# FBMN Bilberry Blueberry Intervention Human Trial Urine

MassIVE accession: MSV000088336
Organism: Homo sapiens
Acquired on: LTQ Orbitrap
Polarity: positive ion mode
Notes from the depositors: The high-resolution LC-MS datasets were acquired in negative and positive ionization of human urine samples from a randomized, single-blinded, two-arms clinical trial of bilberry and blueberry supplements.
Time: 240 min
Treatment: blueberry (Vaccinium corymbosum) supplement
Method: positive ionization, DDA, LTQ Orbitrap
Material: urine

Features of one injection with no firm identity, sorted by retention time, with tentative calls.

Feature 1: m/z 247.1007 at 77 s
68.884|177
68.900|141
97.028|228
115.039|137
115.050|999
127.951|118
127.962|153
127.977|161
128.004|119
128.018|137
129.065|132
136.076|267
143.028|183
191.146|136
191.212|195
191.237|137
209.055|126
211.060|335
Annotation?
No annotation.

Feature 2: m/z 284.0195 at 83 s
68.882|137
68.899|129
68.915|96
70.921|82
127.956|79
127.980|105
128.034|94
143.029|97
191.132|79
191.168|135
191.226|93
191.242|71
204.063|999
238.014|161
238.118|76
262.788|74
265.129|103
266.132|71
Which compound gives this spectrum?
Mass differences fit CH2O2 to 238.014, SO3 to 204.063.

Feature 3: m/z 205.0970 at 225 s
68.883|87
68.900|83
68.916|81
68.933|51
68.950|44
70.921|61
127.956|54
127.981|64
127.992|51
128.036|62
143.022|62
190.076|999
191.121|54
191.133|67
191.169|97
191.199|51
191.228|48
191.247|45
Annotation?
Likely formula C11H12N2O2 ([M+H]+, ion C11H13N2O2+). Much of the strong signal is not assigned to this ion.

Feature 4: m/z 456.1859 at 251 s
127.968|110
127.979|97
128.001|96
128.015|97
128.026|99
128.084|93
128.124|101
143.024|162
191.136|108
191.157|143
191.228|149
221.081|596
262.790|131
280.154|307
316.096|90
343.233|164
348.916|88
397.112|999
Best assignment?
Mass differences fit C3H9N to 397.112, C6H8O6 to 280.154.

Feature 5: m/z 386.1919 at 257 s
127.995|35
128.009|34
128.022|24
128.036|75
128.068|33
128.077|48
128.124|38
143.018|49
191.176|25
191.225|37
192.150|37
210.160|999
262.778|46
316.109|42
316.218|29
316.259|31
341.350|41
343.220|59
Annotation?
Mass differences fit C6H8O6 to 210.160. Ion formula probably C17H28N3O7+. Likely class: Organooxygen compounds.

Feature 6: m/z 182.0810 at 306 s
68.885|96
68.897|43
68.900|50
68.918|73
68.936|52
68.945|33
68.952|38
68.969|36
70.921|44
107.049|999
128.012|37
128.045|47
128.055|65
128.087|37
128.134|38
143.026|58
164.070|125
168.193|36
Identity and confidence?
Mass differences fit H2O to 164.070, C2H5NO2 to 107.049. Fragment formulas: 164.070 C9H10NO2+, 107.049 C7H7O+. Likely formula C9H11NO3 ([M+H]+, ion C9H12NO3+).

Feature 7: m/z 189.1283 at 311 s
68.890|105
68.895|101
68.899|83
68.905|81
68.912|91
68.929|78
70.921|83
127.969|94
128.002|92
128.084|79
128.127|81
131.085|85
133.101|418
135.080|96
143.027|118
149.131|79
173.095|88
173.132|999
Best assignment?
No confident match or formula.

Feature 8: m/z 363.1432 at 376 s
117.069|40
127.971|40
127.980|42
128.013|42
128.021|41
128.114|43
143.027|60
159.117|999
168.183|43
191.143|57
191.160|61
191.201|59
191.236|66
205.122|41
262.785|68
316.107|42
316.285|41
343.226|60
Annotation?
Assigned ions: 205.122 C13H17O2+, 191.143 C13H19O+, 159.117 C12H15+, 117.069 C9H9+. Ion formula probably C19H23O7+.

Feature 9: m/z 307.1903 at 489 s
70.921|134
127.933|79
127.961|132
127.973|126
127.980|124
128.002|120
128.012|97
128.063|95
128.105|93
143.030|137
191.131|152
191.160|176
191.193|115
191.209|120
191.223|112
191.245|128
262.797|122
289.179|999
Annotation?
Mass differences fit H2O to 289.179. Ion formula probably C18H27O4+. Much of the strong signal is not assigned to this ion.
